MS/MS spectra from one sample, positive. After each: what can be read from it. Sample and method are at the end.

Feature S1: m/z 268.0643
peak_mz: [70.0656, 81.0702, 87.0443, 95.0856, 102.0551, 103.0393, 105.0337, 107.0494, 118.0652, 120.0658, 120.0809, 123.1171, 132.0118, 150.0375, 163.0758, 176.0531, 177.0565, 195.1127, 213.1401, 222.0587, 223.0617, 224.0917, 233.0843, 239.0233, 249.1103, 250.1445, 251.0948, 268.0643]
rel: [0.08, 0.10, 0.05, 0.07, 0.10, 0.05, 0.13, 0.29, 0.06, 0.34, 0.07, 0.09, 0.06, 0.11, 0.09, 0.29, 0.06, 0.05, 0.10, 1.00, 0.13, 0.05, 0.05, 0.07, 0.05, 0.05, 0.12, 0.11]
annotation: ["C4H8N+ loss of C8H6O4S", "C6H9+ loss of C6H5NO4S", "C4H7O2+ loss of C8H7NO2S", "C7H11+ loss of C5H3NO4S", "C4H8NO2+ loss of C8H6O2S", "C4H7O3+ loss of C8H7NOS", "C7H5O+ loss of C5H9NO3S", "C7H7O+ loss of C5H7NO3S", "C8H8N+ loss of C4H6O4S", "C4H10NO3+ loss of C8H4OS", "C8H10N+ loss of C4H4O4S", null, "C4H6NO2S+ loss of C8H8O2", "C8H8NS+ loss of C4H6O4", "C10H11O2+ loss of C2H3NO2S", "C10H10NS+ loss of C2H4O4", null, null, null, "C11H12NO2S+ loss of CH2O2", null, "C11H14NO4+ loss of CS", null, null, null, null, null, "C12H14NO4S+ (precursor)"]
Annotation: Ion C12H14NO4S+, likely [M+H]+ of C12H13NO4S; structure open. Retention 86 s.

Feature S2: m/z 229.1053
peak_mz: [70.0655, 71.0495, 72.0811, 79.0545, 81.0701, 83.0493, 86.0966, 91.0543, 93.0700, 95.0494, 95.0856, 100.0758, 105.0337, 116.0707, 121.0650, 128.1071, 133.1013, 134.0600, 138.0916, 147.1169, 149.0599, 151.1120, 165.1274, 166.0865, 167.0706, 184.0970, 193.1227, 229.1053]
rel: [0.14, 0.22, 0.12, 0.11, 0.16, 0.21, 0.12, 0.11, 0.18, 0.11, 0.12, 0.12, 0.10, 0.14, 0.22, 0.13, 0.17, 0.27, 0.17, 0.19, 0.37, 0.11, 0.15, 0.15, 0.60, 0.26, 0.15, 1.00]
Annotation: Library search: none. Formula: undetermined. By mass alone: 138.0916 C8H12NO+, 121.0650 C8H9O+, 100.0758 C5H10NO+, 95.0856 C7H11+, 95.0494 C6H7O+, 93.0700 C7H9+, 91.0543 C7H7+, 86.0966 C5H12N+, 83.0493 C5H7O+, 81.0701 C6H9+, 79.0545 C6H7+, 72.0811 C4H10N+, 71.0495 C4H7O+, 70.0655 C4H8N+. Retention 100 s.

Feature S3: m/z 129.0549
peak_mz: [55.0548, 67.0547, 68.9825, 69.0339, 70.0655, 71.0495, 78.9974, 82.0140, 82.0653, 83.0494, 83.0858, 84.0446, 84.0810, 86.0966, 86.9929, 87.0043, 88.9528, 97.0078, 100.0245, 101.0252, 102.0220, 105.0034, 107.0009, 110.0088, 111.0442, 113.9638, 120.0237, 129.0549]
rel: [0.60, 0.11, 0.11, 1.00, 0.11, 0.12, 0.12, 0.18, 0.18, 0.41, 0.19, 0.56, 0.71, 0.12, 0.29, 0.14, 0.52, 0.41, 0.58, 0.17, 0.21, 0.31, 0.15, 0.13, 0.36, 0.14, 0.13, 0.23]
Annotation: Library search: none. Formula: undetermined. Mass differences fit H2O to 111.0442, CH2O2 to 83.0494, C2H4O2 to 69.0339, C2H2O3 to 55.0548. By mass alone: 111.0442 C6H7O2+, 84.0446 C4H6NO+, 83.0494 C5H7O+, 71.0495 C4H7O+, 69.0339 C4H5O+, 67.0547 C5H7+. Retention 67 s.

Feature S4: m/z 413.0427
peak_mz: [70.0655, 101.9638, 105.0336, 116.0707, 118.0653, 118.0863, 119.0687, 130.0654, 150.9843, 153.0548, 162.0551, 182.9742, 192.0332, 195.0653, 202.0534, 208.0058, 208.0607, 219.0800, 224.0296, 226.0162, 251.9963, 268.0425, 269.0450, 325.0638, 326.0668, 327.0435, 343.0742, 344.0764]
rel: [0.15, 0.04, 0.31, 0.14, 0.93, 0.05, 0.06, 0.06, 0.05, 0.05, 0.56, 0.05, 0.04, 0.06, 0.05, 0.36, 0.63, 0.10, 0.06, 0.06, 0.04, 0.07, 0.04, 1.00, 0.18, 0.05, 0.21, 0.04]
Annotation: Reads as iron adduct ion (FeC18H17N2O6+). Retention 105 s.

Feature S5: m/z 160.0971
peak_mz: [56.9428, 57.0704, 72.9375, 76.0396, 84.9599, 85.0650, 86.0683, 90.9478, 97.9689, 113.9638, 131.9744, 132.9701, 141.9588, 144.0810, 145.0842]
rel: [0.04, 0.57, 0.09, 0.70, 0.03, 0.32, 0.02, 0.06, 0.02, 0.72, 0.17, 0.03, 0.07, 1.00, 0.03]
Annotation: Ion C7H14NO3+, likely [M+H]+ of C7H13NO3; structure open. Much of the strong signal is not assigned to this ion. Retention 79 s.

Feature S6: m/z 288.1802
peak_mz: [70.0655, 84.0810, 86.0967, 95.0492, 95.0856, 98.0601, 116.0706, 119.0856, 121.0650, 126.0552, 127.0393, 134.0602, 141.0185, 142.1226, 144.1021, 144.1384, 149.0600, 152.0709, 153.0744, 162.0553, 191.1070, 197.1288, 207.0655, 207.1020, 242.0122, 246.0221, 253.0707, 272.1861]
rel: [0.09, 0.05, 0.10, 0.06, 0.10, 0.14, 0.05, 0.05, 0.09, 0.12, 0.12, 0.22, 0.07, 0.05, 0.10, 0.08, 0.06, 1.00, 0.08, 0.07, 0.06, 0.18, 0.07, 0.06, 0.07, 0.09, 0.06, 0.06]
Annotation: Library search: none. Formula: undetermined. By mass alone: 144.1384 C8H18NO+, 144.1021 C7H14NO2+, 142.1226 C8H16NO+, 127.0393 C6H7O3+, 126.0552 C6H8NO2+, 116.0706 C5H10NO2+, 98.0601 C5H8NO+, 95.0856 C7H11+, 95.0492 C6H7O+, 86.0967 C5H12N+, 84.0810 C5H10N+, 70.0655 C4H8N+. Retention 89 s.

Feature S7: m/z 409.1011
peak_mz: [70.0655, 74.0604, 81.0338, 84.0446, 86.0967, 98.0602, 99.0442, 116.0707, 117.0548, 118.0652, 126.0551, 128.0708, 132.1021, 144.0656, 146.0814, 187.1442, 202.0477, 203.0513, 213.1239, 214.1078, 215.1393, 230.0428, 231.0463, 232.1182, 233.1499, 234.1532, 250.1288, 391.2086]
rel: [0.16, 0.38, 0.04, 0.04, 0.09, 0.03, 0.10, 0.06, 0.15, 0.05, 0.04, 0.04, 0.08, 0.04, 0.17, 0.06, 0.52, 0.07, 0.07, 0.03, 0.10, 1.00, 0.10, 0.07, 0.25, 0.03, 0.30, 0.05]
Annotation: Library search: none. Ranked ion formulas (unconfirmed): C14H22N2O10P+ 0.83. The first would be C14H21N2O10P as [M+H]+. Assuming C14H22N2O10P+: peaks explained: 250.1288 C10H20NO6+, 232.1182 C10H18NO5+, 230.0428 C5H13NO7P+, 215.1393 C10H19N2O3+, 213.1239 C10H17N2O3+, 202.0477 C4H13NO6P+, 187.1442 C9H19N2O2+, 146.0814 C6H12NO3+, 132.1021 C6H14NO2+, 128.0708 C6H10NO2+, 118.0652 C8H8N+, 117.0548 C5H9O3+, 116.0707 C5H10NO2+, 99.0442 C5H7O2+, 86.0967 C5H12N+, 84.0446 C4H6NO+, 74.0604 C3H8NO+, 70.0655 C4H8N+. Retention 107 s.

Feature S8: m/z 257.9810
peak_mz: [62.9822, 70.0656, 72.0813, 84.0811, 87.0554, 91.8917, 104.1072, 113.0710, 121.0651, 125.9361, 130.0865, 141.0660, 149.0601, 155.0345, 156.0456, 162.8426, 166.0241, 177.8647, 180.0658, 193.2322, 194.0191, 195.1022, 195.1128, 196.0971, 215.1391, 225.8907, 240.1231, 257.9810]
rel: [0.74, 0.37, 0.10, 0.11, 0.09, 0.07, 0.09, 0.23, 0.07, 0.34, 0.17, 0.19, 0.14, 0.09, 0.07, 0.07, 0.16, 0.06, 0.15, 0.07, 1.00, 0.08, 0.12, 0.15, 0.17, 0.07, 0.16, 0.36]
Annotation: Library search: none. Formula: undetermined. Retention 92 s.

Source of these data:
Sample origin: Mus musculus
Mass spectrometer: Q Exactive
Preparation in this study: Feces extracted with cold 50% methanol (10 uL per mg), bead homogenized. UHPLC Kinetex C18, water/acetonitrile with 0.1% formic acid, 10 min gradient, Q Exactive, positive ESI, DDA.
Method: C18 positive mode DDA Q Exactive
Material: feces
Dataset: Maternal Infant Mouse Antibiotics
